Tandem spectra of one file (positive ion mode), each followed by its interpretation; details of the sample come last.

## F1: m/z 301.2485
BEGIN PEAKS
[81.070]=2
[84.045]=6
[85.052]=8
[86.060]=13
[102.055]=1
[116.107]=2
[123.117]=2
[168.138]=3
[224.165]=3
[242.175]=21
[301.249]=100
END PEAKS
Tentative composition C16H33N2O3+. Confidence 0.84. Observed at 5.7 min.
Fragment ions: m/z 81.070 C6H9+; m/z 84.045 C4H6NO+; m/z 86.060 C4H8NO+; m/z 102.055 C4H8NO2+ (C12H25NO lost); m/z 116.107 C6H14NO+ (C10H19NO2 lost); m/z 123.117 C9H15+ (C7H18N2O3 lost); m/z 168.138 C10H18NO+ (C6H15NO2 lost); m/z 224.165 C13H22NO2+ (C3H11NO lost); m/z 242.175 C13H24NO3+ (C3H9N lost); m/z 301.249 precursor

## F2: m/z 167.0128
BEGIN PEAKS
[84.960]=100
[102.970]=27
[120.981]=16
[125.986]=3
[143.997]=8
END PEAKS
Likely inorganic or metal-containing ion. Confidence 0.80. Observed at 5.7 min.

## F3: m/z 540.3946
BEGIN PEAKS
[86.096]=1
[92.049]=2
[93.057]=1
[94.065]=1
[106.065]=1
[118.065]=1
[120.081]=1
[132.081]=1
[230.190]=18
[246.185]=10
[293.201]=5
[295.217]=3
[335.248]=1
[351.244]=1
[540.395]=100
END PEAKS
Formula candidates: C36H50N3O+ (100% of fragment height). By mass alone: 106.065 C7H8N+, 94.065 C6H8N+, 92.049 C6H6N+. Observed at 5.7 min.

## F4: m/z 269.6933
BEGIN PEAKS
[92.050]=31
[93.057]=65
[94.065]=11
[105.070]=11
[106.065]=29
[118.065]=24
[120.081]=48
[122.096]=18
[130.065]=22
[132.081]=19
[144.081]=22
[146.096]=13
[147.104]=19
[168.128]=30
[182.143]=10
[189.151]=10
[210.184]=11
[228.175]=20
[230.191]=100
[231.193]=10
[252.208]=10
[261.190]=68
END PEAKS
Unknown. Observed at 5.8 min.

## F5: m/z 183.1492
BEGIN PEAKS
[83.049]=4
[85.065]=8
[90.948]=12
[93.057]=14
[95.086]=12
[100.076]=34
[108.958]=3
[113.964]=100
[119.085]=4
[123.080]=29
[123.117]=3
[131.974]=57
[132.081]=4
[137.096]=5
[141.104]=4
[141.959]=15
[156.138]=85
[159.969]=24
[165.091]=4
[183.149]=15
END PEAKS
C10H19N2O+; most likely C10H18N2O as [M+H]+. No structure assigned. Some main peaks are unassigned, so the spectrum may be mixed. Observed at 5.8 min.

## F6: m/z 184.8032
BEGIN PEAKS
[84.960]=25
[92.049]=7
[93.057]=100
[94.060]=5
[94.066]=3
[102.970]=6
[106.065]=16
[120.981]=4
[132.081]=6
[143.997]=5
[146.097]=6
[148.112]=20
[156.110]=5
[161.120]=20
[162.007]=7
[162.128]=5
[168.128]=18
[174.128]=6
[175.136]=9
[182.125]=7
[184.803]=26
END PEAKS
Unknown. Observed at 5.9 min.

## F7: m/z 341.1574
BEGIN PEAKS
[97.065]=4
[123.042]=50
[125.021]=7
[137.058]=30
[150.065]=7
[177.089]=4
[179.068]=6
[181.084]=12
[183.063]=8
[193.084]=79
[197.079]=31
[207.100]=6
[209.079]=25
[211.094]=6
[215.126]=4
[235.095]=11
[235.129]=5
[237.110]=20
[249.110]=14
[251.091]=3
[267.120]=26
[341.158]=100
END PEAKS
C15H26NaO7+; most likely C15H26O7 as [M+Na]+. No structure assigned. Confidence 0.73. Observed at 6.0 min.
Fragment ions: m/z 97.065 C6H9O+; m/z 123.042 C5H8NaO2+; m/z 125.021 C4H6NaO3+; m/z 137.058 C6H10NaO2+; m/z 177.089 C9H14NaO2+ (C6H12O5 lost); m/z 179.068 C8H12NaO3+ (C7H14O4 lost); m/z 181.084 C8H14NaO3+ (C7H12O4 lost); m/z 183.063 C7H12NaO4+ (C8H14O3 lost); m/z 193.084 C9H14NaO3+ (C6H12O4 lost); m/z 197.079 C8H14NaO4+ (C7H12O3 lost); m/z 207.100 C10H16NaO3+ (C5H10O4 lost); m/z 209.079 C9H14NaO4+ (C6H12O3 lost); m/z 211.094 C9H16NaO4+ (C6H10O3 lost); m/z 215.126 C9H20NaO4+ (C6H6O3 lost); m/z 235.095 C11H16NaO4+ (C4H10O3 lost); m/z 237.110 C11H18NaO4+ (C4H8O3 lost); m/z 249.110 C12H18NaO4+ (C3H8O3 lost); m/z 267.120 C12H20NaO5+ (C3H6O2 lost); m/z 341.158 precursor

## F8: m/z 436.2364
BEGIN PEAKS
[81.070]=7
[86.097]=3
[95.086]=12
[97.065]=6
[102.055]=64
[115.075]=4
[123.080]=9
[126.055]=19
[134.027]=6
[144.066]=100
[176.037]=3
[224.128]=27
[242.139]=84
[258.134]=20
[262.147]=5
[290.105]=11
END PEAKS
Formula candidates: C20H38NO7S+ (88% of fragment height). Under C20H38NO7S+: peaks explained: 290.105 C12H20NO5S+, 262.147 C12H24NO3S+, 258.134 C12H20NO5+, 242.139 C12H20NO4+, 224.128 C12H18NO3+, 123.080 C8H11O+, 97.065 C6H9O+, 95.086 C7H11+, 81.070 C6H9+. Observed at 6.0 min.

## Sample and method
Organism listed for the study: Coral
Mass spectrometer: Q Exactive
Study design: Non-targeted metabolomics of coral fractions separated into mitochondria and algal symbiont organelle preparations. Samples include whole coral, mitochondrial and symbiont fractions, some at several time points (T1, T2, T4, T16).
Project: Coral Organelles
Repository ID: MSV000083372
